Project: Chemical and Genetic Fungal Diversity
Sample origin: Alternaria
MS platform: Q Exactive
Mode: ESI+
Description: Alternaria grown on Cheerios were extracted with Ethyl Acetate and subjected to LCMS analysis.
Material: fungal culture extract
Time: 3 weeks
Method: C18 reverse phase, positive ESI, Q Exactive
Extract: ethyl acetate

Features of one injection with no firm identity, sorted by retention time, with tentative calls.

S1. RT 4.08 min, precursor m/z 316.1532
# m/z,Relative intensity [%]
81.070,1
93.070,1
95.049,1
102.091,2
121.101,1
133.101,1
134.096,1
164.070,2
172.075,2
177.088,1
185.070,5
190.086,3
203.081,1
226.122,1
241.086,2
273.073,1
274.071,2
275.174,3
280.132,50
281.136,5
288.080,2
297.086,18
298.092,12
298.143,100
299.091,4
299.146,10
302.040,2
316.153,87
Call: C18H22NO4+; most likely C18H21NO4 as [M+H]+. No structure assigned. Confidence 0.70.
Assigned peaks: 316.153 C18H22NO4+ (precursor) | 298.143 C18H20NO3+ loss of H2O | 280.132 C18H18NO2+ loss of 2 H2O

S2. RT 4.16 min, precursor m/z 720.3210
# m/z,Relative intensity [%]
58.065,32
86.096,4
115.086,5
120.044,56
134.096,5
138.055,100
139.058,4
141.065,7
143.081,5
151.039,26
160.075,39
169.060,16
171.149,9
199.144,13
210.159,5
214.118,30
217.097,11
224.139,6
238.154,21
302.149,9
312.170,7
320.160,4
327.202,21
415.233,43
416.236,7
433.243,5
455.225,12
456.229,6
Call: Small ions: 171.149 C9H19N2O+, 169.060 C7H9N2O3+, 141.065 C6H9N2O2+, 138.055 C7H8NO2+, 134.096 C9H12N+, 115.086 C5H11N2O+, 58.065 C3H8N+. Candidate ion formulas, none certain: C38H50N5O5S2+ 0.09. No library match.

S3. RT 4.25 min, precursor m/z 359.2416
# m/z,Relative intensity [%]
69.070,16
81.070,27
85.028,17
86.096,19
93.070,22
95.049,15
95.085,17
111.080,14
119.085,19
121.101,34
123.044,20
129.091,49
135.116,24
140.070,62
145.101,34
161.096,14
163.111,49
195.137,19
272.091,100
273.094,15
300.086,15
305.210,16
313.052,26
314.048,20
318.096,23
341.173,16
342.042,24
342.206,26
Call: Precursor loses 3 H2O to 305.210. Small ions: 163.111 C11H15O+, 145.101 C11H13+, 140.070 C7H10NO2+, 135.116 C10H15+, 129.091 C7H13O2+, 123.044 C7H7O2+, 119.085 C9H11+, 111.080 C7H11O+, 95.085 C7H11+, 95.049 C6H7O+, 93.070 C7H9+, 86.096 C5H12N+, 85.028 C4H5O2+, 81.070 C6H9+, 69.070 C5H9+. Often a marker: 86.096 (leucine or isoleucine immonium); isomers are possible. Formula: undetermined. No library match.

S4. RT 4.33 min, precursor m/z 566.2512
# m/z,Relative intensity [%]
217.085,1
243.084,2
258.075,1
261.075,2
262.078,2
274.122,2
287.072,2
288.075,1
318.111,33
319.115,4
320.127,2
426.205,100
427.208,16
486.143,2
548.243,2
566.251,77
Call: Candidate ion formulas, none certain: C27H40N3O8S+ 0.44. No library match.

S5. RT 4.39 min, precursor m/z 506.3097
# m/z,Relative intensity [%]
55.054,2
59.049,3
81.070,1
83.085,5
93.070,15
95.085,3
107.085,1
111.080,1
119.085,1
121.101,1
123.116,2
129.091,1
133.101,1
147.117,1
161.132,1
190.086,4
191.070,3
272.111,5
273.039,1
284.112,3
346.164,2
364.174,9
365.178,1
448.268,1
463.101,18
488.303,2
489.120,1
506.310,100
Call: Ion formula C28H44NO7+; adduct and structure open. Confidence 0.94.
Assigned peaks: 506.310 C28H44NO7+ (precursor) | 448.268 C25H38NO6+ loss of C3H6O | 364.174 C19H26NO6+ | 346.164 C19H24NO5+ | 284.112 C13H18NO6+ | 273.039 C14H9O6+ | 272.111 C12H18NO6+ | 191.070 C11H11O3+ | 190.086 C11H12NO2+ | 161.132 C12H17+ | 147.117 C11H15+ | 133.101 C10H13+ | 129.091 C7H13O2+ | 123.116 C9H15+ | 119.085 C9H11+ | 111.080 C7H11O+ | 107.085 C8H11+ | 95.085 C7H11+ | 93.070 C7H9+ | 83.085 C6H11+ | 81.070 C6H9+ | 59.049 C3H7O+ | 55.054 C4H7+

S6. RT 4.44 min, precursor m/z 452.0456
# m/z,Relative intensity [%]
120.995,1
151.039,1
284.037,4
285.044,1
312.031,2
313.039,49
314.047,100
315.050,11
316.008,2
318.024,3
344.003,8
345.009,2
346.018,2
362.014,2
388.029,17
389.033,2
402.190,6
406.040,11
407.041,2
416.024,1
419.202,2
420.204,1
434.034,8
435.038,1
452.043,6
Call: Precursor loses CH2O2 to 406.040, CH2O2 + H2O to 388.029. Candidate ion formulas, none certain: C13H19NNaO13S+ 0.35. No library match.

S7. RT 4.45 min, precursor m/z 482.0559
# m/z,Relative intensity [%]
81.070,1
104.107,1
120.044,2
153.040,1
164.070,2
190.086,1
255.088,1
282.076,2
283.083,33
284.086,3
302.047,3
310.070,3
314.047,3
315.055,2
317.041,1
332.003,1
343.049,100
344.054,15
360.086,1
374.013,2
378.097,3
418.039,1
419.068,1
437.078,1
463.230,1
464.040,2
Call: Candidate ion formulas, none certain: C14H21NNaO14S+ 0.13. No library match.

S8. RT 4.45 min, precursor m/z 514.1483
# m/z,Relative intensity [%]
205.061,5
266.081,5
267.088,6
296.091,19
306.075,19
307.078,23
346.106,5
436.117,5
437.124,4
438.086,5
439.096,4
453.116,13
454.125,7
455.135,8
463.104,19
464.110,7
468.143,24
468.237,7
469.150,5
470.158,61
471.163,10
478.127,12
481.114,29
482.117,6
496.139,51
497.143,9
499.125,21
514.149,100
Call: Best ion formula, uncertain: C29H24NO8+. Confidence 0.82.
Possible structures for C29H23NO8 [M+H]+ (probability): COc1cc(C)c(-c2c3c4cc(OC)c(O)cc4ccc3n3c(=O)oc4cc(O)c(OC)cc4c23)cc1O 0.06 | Lamellarin alpha, COc1ccc(-c2c3c4cc(OC)c(O)cc4oc(=O)c3n3ccc4cc(OC)c(OC)cc4c23)cc1O 0.04 | none of these 0.90
Assigned peaks: 514.149 C29H24NO8+ (precursor) | 499.125 C28H21NO8+• | 496.139 C29H22NO7+ loss of H2O | 481.114 C28H19NO7+• | 478.127 C29H20NO6+ loss of 2 H2O | 470.158 C28H24NO6+ loss of CO2 | 468.143 C28H22NO6+ loss of CH2O2 | 463.104 C28H17NO6+• | 455.135 C27H21NO6+• | 436.117 C27H18NO5+ loss of C2H6O3 | 346.106 C21H16NO4+ | 306.075 C18H12NO4+ | 296.091 C17H14NO4+ | 266.081 C16H12NO3+
